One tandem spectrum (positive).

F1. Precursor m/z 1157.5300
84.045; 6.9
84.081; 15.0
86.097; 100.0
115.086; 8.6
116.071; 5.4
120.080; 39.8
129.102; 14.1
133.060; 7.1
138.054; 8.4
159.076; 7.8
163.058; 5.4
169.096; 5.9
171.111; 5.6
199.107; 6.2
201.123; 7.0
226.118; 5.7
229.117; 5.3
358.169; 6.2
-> Low-mass fragments fit 120.080 C8H10N+, 116.071 C5H10NO2+, 115.086 C5H11N2O+, 86.097 C5H12N+, 84.081 C5H10N+, 84.045 C4H6NO+. Often a marker: 120.080 (phenylalanine immonium), 86.097 (leucine or isoleucine immonium), 84.081 (lysine or pipecolate immonium); isomers are possible. RT 10.3 min.

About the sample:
Organism or sample type: Nostoc punctiforme
Mass spectrometer: Q Exactive
Preparation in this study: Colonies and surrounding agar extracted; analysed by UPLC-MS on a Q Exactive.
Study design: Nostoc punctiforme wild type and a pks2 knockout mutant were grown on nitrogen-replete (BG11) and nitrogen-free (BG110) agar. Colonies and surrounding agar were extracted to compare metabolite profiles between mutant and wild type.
Sample metadata: genotype: wild type; strain: ATCC 29133 (PCC 73102); extract: agar surrounding colonies
Title: Nostoc punctiforme ATCC 29133
MassIVE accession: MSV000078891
